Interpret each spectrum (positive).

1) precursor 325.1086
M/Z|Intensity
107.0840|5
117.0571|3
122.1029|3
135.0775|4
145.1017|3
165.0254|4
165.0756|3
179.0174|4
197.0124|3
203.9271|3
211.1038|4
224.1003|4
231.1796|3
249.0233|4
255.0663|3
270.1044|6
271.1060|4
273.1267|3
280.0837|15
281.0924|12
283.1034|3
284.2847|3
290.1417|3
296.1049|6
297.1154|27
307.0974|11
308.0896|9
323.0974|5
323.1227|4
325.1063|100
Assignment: Best ion formula, uncertain: C19H17O5+. A better scan would help confirm this. Retention 4.7 min.

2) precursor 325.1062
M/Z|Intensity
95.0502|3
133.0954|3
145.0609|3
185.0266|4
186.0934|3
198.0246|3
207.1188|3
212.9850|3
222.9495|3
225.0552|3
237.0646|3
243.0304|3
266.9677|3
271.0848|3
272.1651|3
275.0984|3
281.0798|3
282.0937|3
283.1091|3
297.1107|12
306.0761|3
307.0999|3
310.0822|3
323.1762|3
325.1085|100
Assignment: Best ion formula, uncertain: C19H17O5+. A better scan would help confirm this. Retention 4.8 min.

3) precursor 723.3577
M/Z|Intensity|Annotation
115.0376|5|C3H8NaO3+
293.9902|3|
347.0910|4|C21H15O5+
365.1650|3|
375.0345|3|C17H11O10+
475.1963|4|
561.3104|26|C24H49O14+
562.1640|3|
562.3038|4|
644.0112|3|
647.3297|3|C31H51O14+
708.2423|3|
721.3679|3|
723.3608|100|precursor
Assignment: C35H56NaO14+; most likely C35H56O14 as [M+Na]+. No structure assigned. A better scan would help confirm this. Retention 5.5 min.

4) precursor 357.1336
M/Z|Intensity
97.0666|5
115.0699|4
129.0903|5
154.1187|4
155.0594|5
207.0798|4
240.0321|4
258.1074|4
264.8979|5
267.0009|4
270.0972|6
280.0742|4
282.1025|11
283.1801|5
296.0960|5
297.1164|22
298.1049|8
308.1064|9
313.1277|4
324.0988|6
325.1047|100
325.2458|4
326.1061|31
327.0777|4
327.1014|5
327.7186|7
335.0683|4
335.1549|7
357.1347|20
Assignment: Best ion formula, uncertain: C20H21O6+. A better scan would help confirm this. Retention 5.7 min.

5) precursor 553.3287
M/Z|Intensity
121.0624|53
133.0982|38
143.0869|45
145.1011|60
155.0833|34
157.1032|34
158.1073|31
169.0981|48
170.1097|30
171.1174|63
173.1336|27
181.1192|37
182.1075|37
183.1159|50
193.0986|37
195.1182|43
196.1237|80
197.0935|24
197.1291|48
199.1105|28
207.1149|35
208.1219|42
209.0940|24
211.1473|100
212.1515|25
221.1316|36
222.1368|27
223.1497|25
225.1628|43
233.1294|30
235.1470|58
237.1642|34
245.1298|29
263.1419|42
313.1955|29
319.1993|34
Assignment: Fragments with one fitting formula: 171.1174 C13H15+, 145.1011 C11H13+. Retention 7.1 min.

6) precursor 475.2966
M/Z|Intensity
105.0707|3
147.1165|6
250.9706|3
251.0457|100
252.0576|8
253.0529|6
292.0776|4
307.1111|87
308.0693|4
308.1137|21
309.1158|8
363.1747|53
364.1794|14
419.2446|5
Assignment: C28H44O4P+; most likely C28H43O4P as [M+H]+. No structure assigned. Retention 7.1 min.

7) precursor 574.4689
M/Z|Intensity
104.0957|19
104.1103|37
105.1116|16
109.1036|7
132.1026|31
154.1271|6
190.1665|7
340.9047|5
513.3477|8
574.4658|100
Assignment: Best ion formula, uncertain: C32H64NO7+. A better scan would help confirm this. Retention 8.2 min.

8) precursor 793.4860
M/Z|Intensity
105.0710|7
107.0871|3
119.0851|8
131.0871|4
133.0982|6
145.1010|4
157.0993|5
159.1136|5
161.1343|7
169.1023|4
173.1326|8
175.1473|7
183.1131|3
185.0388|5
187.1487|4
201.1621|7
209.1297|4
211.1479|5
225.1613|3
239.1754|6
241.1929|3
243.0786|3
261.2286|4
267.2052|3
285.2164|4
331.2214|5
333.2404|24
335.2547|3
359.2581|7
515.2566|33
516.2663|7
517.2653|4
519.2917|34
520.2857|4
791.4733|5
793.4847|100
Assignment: Best ion formula, uncertain: C42H69N2O12+. Retention 8.5 min.

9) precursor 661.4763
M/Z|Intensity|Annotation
95.0580|4|C3H8N2Na+
138.9088|4|
182.0979|5|
185.8940|4|
196.0678|4|
205.0811|4|C7H13N2O5+
207.0131|6|C7H6NNaO5+•
236.1133|4|C9H18NO6+
246.9291|4|
262.2208|4|
262.2526|10|C18H32N+
269.8638|6|
280.2660|4|
284.8112|6|
317.2177|4|
325.2414|4|
325.2856|4|
329.1897|4|C24H25O+
332.1797|4|
334.2375|14|C20H32NO3+
348.2541|7|C21H34NO3+
403.2477|4|
421.2643|44|
422.2518|8|C21H37NNaO6+
422.2752|9|
440.3532|4|
499.2949|4|
500.4771|12|
518.4951|4|C34H64NO2+
523.4637|4|C35H59N2O+
551.3213|4|
574.4478|24|C35H60NO5+
575.3018|4|
575.4432|20|C34H59N2O5+
643.4560|7|
661.4749|100|precursor
Assignment: Best ion formula, uncertain: C36H66N2NaO7+. Retention 8.9 min.
Candidates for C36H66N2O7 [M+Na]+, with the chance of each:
CC(C)CCCCCCCC=CCCC(=O)OC(CCCCCCCCCCC(C)C)CC(=O)NCC(=O)NC(CO)C(=O)O 0.39
other 0.61

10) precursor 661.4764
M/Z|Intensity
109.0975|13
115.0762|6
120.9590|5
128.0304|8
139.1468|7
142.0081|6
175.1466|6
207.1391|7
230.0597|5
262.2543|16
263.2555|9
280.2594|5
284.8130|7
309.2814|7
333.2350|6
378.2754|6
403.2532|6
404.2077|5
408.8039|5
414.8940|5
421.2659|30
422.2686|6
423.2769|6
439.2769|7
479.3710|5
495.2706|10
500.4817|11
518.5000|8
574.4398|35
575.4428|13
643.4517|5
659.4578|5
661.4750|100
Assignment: Best ion formula, uncertain: C36H66N2NaO7+. A better scan would help confirm this. Retention 9.0 min.

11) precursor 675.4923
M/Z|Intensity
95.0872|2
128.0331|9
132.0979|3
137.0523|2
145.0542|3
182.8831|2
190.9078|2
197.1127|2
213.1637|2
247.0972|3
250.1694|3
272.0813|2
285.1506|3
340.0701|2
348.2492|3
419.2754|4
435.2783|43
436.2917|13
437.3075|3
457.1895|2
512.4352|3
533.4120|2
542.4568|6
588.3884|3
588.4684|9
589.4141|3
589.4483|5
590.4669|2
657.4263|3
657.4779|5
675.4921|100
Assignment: Best ion formula, uncertain: C37H68N2NaO7+. Retention 9.1 min.

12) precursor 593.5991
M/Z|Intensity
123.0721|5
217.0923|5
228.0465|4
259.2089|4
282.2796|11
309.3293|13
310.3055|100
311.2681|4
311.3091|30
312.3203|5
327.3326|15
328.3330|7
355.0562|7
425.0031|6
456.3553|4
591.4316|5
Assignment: Best ion formula, uncertain: C38H77N2O2+. A better scan would help confirm this. Some main peaks are unassigned, so the spectrum may be mixed. Retention 9.5 min.

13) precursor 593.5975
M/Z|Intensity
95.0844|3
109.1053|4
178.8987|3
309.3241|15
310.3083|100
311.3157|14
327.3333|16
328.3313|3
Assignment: Best ion formula, uncertain: C38H77N2O2+. A better scan would help confirm this. Retention 9.5 min.

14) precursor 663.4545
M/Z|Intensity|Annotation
216.9182|3|
221.0794|3|
383.1408|10|C22H24O4P+
439.2043|25|C26H32O4P+
440.2009|9|
495.2675|100|C30H40O4P+
496.2652|31|
497.2724|5|
498.2650|3|
551.2231|4|
551.3298|48|C34H48O4P+
552.3271|20|
607.3900|20|C38H56O4P+
608.3718|6|
622.0218|3|
663.4525|4|precursor
Assignment: [M+H]+ of C42H63O4P, probably Tris(2,4-di-tert-butylphenyl)phosphate, CC(C)(C)c1ccc(OP(=O)(Oc2ccc(C(C)(C)C)cc2C(C)(C)C)Oc2ccc(C(C)(C)C)cc2C(C)(C)C)c(C(C)(C)C)c1. Likely class: Organic phosphoric acids and derivatives. Retention 10.3 min.
Candidates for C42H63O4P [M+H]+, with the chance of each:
Tris(2,4-di-tert-butylphenyl)phosphate, CC(C)(C)c1ccc(OP(=O)(Oc2ccc(C(C)(C)C)cc2C(C)(C)C)Oc2ccc(C(C)(C)C)cc2C(C)(C)C)c(C(C)(C)C)c1 0.82
other 0.18

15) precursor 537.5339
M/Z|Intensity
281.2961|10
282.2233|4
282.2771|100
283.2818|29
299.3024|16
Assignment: The ion is C34H69N2O2+. A better scan would help confirm this. Retention 10.4 min.

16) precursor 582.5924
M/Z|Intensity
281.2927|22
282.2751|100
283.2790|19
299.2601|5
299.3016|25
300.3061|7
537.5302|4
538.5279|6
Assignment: Best ion formula, uncertain: C36H76N3O2+. A better scan would help confirm this. Some main peaks are unassigned, so the spectrum may be mixed. Retention 10.5 min.

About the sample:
Species named by the depositors: Coral
Instrument: Q Exactive
Dataset: Coral Organelles
